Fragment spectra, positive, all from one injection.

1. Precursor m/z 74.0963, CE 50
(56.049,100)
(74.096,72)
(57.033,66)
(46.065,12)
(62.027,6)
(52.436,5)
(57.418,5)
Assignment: Best ion formula, uncertain: C4H12N+. The spectrum may be mixed. It comes off at 1043 s.

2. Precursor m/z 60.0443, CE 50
(60.044,100) [precursor]
(43.018,37) [C2H3O+ (loss of NH3)]
(42.034,9) [C2H4N+ (loss of H2O)]
(54.864,3)
(48.577,3)
(56.011,2)
(57.242,2)
(49.800,2)
Assignment: Likely formula C2H5NO ([M+H]+, ion C2H6NO+). Estimated probability 0.83. It comes off at 1043 s.
Possible structures for C2H5NO [M+H]+ (probability): N-Methylformamide, CNC=O: 0.18 | Aminoacetaldehyde, NCC=O: 0.05 | Acetamide, CC(N)=O: 0.04 | other: 0.73

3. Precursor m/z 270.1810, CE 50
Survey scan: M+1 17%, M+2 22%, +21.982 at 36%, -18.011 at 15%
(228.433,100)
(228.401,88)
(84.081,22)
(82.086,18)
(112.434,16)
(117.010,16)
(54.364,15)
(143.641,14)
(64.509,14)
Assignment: Composition C13H24N3O3+; not identified further. This scan alone may not settle the call. Much of the strong signal is not assigned to this ion. It comes off at 1043 s.

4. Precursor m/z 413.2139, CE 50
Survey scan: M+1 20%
(110.071,100) [C5H8N3+]
(84.081,55) [C5H10N+]
(357.658,11)
(52.022,10)
Assignment: Likely formula C17H28N6O6 ([M+H]+, ion C17H29N6O6+). Estimated probability 0.71. It comes off at 1043 s.
Possible structures for C17H28N6O6 [M+H]+ (probability): histidylglutamyllysine, NCCCCC(NC(=O)C(CCC(=O)O)NC(=O)C(N)Cc1cnc[nH]1)C(=O)O: 0.08 | NCCCCC(NC(=O)C(Cc1cnc[nH]1)NC(=O)CCC(N)C(=O)O)C(=O)O (in silico): 0.07 | NCCCCC(NC(=O)C(N)Cc1cnc[nH]1)C(=O)NC(CCC(=O)O)C(=O)O: 0.05 | NCCCCC(NC(=O)C(Cc1cnc[nH]1)NC(=O)C(N)CCC(=O)O)C(=O)O: 0.03 | other: 0.77

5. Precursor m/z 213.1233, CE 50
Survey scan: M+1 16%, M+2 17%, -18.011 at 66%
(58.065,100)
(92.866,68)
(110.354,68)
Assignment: Composition C10H17N2O3+; not identified further. This scan alone may not settle the call. Much of the strong signal is not assigned to this ion. It comes off at 1044 s.

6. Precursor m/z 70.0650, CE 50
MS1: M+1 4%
(70.065,100) [precursor]
(43.054,1) [C3H7+ (loss of HCN)]
(68.049,1)
Assignment: Composition C4H8N+; not identified further. Estimated probability 0.99. It comes off at 1045 s.

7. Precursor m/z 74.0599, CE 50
(74.060,100) [precursor]
(56.049,78) [C3H6N+ (loss of H2O)]
(57.033,44) [C3H5O+ (loss of NH3)]
(46.065,6) [C2H8N+ (loss of CO)]
(45.361,4)
(45.056,4)
(40.409,3)
Assignment: Likely formula C3H7NO ([M+H]+, ion C3H8NO+). Estimated probability 0.89. It comes off at 1045 s.
Possible structures for C3H7NO [M+H]+ (probability): Aminoacetone, CC(=O)CN: 0.39 | Propanamide, CCC(N)=O: 0.09 | 2-aminoprop-2-en-1-ol, C=C(N)CO: 0.03 | other: 0.49

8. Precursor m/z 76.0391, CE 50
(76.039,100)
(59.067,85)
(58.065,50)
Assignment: Best ion formula, uncertain: C2H6NO2+. It comes off at 1045 s.

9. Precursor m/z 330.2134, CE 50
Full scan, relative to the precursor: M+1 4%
(84.081,100) [C5H10N+]
(70.065,39) [C4H8N+]
(129.102,21) [C6H13N2O+]
(112.088,11) [C5H10N3+]
(211.837,10)
(104.111,9)
(159.166,9)
Assignment: Likely formula C14H27N5O4 ([M+H]+, ion C14H28N5O4+). Estimated probability 0.77. It comes off at 1045 s.

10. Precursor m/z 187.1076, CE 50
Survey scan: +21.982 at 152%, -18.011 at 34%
(70.065,100) [C4H8N+]
(84.081,16) [C5H10N+]
(150.008,15)
(93.978,14)
Assignment: Likely formula C8H14N2O3 ([M+H]+, ion C8H15N2O3+). Likely class: Carboxylic acids and derivatives. Estimated probability 0.85. It comes off at 1045 s.
Possible structures for C8H14N2O3 [M+H]+ (probability): Alanyl-proline, CC(N)C(=O)N1CCCC1C(=O)O: 0.35 | Methyl prolylglycinate, COC(=O)CNC(=O)C1CCCN1: 0.04 | other: 0.61

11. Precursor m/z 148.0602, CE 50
(84.045,100) [C4H6NO+ (loss of CH2O2 + H2O)]
(85.084,99)
(84.081,29)
(102.055,28) [C4H8NO2+ (loss of CH2O2)]
(56.049,27) [C3H6N+ (loss of C2H4O4)]
(44.049,26) [C2H6N+]
(53.944,25)
Assignment: Likely glutamic acid, NC(CCC(=O)O)C(=O)O (C5H9NO4, [M+H]+). Likely class: Carboxylic acids and derivatives. Estimated probability 0.88. The spectrum may be mixed. It comes off at 1046 s.
Possible structures for C5H9NO4 [M+H]+ (probability): glutamic acid, NC(CCC(=O)O)C(=O)O: 0.88 | other: 0.12

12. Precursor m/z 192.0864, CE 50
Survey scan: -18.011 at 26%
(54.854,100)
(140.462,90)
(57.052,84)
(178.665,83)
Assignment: Composition C7H14NO5+; not identified further. This scan alone may not settle the call. Much of the strong signal is not assigned to this ion. It comes off at 1046 s.

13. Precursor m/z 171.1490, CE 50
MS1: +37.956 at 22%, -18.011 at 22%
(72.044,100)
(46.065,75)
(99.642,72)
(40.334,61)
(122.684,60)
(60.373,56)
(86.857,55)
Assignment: Composition C9H19N2O+; not identified further. This scan alone may not settle the call. Much of the strong signal is not assigned to this ion. It comes off at 1046 s.

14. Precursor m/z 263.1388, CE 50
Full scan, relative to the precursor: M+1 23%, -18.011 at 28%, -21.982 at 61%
(70.065,100) [C4H8N+]
(228.404,16)
(228.436,7)
(86.096,5) [C5H12N+]
(56.398,4)
(134.217,4)
(200.396,4)
(156.453,3)
(86.118,3)
Assignment: Best ion formula, uncertain: C14H19N2O3+. Estimated probability 0.69. It comes off at 1047 s.
Possible structures for C14H18N2O3 [M+H]+ (probability): Prolylyphenylalanine, O=C(O)C(Cc1ccccc1)NC(=O)C1CCCN1: 0.27 | other: 0.73

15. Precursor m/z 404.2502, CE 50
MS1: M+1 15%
(84.081,100) [C5H10N+]
(129.102,27) [C6H13N2O+]
(130.086,7) [C6H12NO2+]
(240.134,6) [C11H18N3O3+]
(258.146,6)
(84.044,5) [C4H6NO+]
(147.113,4) [C6H15N2O2+]
(404.249,4) [precursor]
(70.065,4)
(56.049,3)
Assignment: Tentatively lysylglutamyllysine, NCCCCC(N)C(=O)NC(CCC(=O)O)C(=O)NC(CCCCN)C(=O)O or a related isomer (C17H33N5O6, [M+H]+). Likely class: Polypeptides. Estimated probability 0.66. It comes off at 1048 s.
Possible structures for C17H33N5O6 [M+H]+ (probability): lysylglutamyllysine, NCCCCC(N)C(=O)NC(CCC(=O)O)C(=O)NC(CCCCN)C(=O)O: 0.66 | glutamyllysyllysine, NCCCCC(NC(=O)C(CCCCN)NC(=O)C(N)CCC(=O)O)C(=O)O: 0.04 | other: 0.30

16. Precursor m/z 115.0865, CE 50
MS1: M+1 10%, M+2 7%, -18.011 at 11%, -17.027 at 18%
(70.065,100) [C4H8N+ (loss of CH3NO)]
(115.087,10) [precursor]
(97.076,5) [C5H9N2+ (loss of H2O)]
(49.387,3)
(79.229,2)
Assignment: Composition C5H11N2O+; not identified further. Likely class: Carboxylic acids and derivatives. Estimated probability 1.00. It comes off at 1048 s.
Possible structures (probability): 3-aminopiperidin-2-one, NC1CCCNC1=O as [M+H]+: 0.27 | Ornithine, NCCCC(N)C(=O)O as [M+H-H2O]+: 0.27 | prolinamide, NC(=O)C1CCCN1 as [M+H]+: 0.07 | other: 0.39

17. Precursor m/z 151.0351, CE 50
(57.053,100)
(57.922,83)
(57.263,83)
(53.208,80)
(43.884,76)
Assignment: Likely magnesium adduct ion: MgC5H7N2O2+. This scan alone may not settle the call. Estimated probability 0.79. The spectrum may be mixed. It comes off at 1048 s.

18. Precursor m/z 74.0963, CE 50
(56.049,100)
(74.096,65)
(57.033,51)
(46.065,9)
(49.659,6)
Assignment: Best ion formula, uncertain: C4H12N+. The spectrum may be mixed. It comes off at 1049 s.

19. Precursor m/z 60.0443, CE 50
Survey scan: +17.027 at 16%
(60.044,100) [precursor]
(43.018,44) [C2H3O+ (loss of NH3)]
(42.034,14) [C2H4N+ (loss of H2O)]
(55.557,3)
Assignment: Likely Acetamide, CC(N)=O (C2H5NO, [M+H]+). Likely class: Carboximidic acids and derivatives. Estimated probability 0.81. It comes off at 1049 s.
Possible structures for C2H5NO [M+H]+ (probability): Acetamide, CC(N)=O: 0.81 | other: 0.19

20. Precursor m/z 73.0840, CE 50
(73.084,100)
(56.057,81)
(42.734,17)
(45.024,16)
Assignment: Composition C4H10N+; not identified further. What was isolated is the M+1 isotope of that ion. It comes off at 1049 s.

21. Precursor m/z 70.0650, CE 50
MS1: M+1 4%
(70.065,100) [precursor]
(43.054,1) [C3H7+ (loss of HCN)]
(41.039,1) [C3H5+ (loss of CH3N)]
(68.049,1)
Assignment: Composition C4H8N+; not identified further. Estimated probability 0.99. It comes off at 1049 s.

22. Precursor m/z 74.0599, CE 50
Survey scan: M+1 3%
(74.060,100) [precursor]
(56.049,100) [C3H6N+ (loss of H2O)]
(57.033,39) [C3H5O+ (loss of NH3)]
(46.065,7) [C2H8N+ (loss of CO)]
(57.070,5)
(40.695,4)
(41.998,4)
(44.266,4)
(45.157,4)
(56.160,4)
Assignment: Likely formula C3H7NO ([M+H]+, ion C3H8NO+). Estimated probability 0.89. It comes off at 1050 s.
Possible structures for C3H7NO [M+H]+ (probability): Aminoacetone, CC(=O)CN: 0.39 | Propanamide, CCC(N)=O: 0.09 | 2-aminoprop-2-en-1-ol, C=C(N)CO: 0.03 | other: 0.49

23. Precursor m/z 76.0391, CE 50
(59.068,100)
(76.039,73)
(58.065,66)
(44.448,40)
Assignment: Best ion formula, uncertain: C2H6NO2+. Much of the strong signal is not assigned to this ion. It comes off at 1050 s.

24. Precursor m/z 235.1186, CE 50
(110.071,100) [C5H8N3+ histidine immonium]
(235.120,99) [precursor]
(70.065,47) [C4H8N+ pyrrolinium (proline/pyrrolidine immonium)]
(73.077,14) [C3H9N2+]
(100.002,14)
Assignment: Likely Cyclo(his-pro), O=C1C(Cc2cnc[nH]2)N=C(O)C2CCCN12 (C11H14N4O2, [M+H]+). Likely class: Carboxylic acids and derivatives. Estimated probability 0.90. It comes off at 1050 s.
Possible structures for C11H14N4O2 [M+H]+ (probability): Cyclo(his-pro), O=C1C(Cc2cnc[nH]2)N=C(O)C2CCCN12: 0.90 | other: 0.10

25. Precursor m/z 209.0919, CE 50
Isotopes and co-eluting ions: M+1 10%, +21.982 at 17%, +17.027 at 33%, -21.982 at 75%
(70.065,100) [C4H8N+]
(84.044,41) [C4H6NO+]
(181.097,27) [C9H13N2O2+ (loss of CO)]
(163.688,20)
(65.661,19)
Assignment: Composition C10H13N2O3+; not identified further. Likely class: Carboxylic acids and derivatives. Estimated probability 1.00. It comes off at 1050 s.
Possible structures (probability): 1,7-diazatricyclo[7.3.0.03,7]dodecane-2,6,8-trione, O=C1C2CCC(=O)N2C(=O)C2CCCN12 as [M+H]+: 0.21 | Cyclo(Pro-Glu), O=C(O)CCC1NC(=O)C2CCCN2C1=O as [M+H-H2O]+: 0.10 | PyroGlu-Pro, O=C1CCC(C(=O)N2CCCC2C(=O)O)N1 as [M+H-H2O]+: 0.06 | other: 0.63

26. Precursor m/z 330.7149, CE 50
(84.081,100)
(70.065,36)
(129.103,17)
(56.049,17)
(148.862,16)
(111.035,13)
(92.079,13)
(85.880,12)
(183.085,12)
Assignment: Low-mass fragments fit 84.081 C5H10N+, 70.065 C4H8N+, 56.049 C3H6N+. Possible markers: 84.081 (lysine or pipecolate immonium), 70.065 (proline immonium). It comes off at 1050 s.

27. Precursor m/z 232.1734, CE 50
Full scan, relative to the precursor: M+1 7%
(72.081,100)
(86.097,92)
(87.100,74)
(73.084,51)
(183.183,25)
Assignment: Tentatively ValylIsoleucine, CCC(C)C(NC(=O)C(N)C(C)C)C(=O)O or a related isomer (C11H22N2O3, [M+H]+). Likely class: Carboxylic acids and derivatives. What was isolated is the M+1 isotope of that ion. Estimated probability 0.51. It comes off at 1051 s.

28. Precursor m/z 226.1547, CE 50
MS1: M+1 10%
(211.144,100)
(127.087,81) [C6H11N2O+ (loss of C5H9NO)]
(70.065,61) [C4H8N+]
(84.081,58) [C5H10N+]
(72.081,46) [C4H10N+]
(99.092,46) [C5H11N2+]
(99.056,37) [C4H7N2O+]
(108.041,30)
(137.895,26)
Assignment: Composition C11H20N3O2+; not identified further. Estimated probability 0.94. It comes off at 1051 s.

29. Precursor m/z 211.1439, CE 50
(84.081,100) [C5H10N+]
(70.065,50) [C4H8N+]
(98.060,33) [C5H8NO+]
(72.081,15) [C4H10N+]
(136.076,9) [C8H10NO+ (loss of C3H9NO)]
(111.056,8) [C5H7N2O+]
Assignment: Likely formula C11H18N2O2 ([M+H]+, ion C11H19N2O2+). Estimated probability 0.84. The spectrum may be mixed. It comes off at 1051 s.
Possible structures for C11H18N2O2 [M+H]+ (probability): Cyclo(proline-leucine), CC(C)CC1NC(=O)C2CCCN2C1=O: 0.13 | CC(C)C1C(=O)N2CCCC2C(=O)N1C: 0.07 | other: 0.80

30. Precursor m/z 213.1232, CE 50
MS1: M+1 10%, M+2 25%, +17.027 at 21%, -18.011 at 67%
(86.097,100) [C5H12N+]
(58.065,84) [C3H8N+]
(72.081,57) [C4H10N+]
(59.906,52)
Assignment: Likely formula C10H16N2O3 ([M+H]+, ion C10H17N2O3+). Estimated probability 0.72. It comes off at 1051 s.

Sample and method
Organism or sample type: Escherichia coli
Instrument: Thermo Orbitrap Exploris 240
Time: 2 h
Dose: 4x MIC
Material: culture supernatant
Strain: clinical isolate
Title: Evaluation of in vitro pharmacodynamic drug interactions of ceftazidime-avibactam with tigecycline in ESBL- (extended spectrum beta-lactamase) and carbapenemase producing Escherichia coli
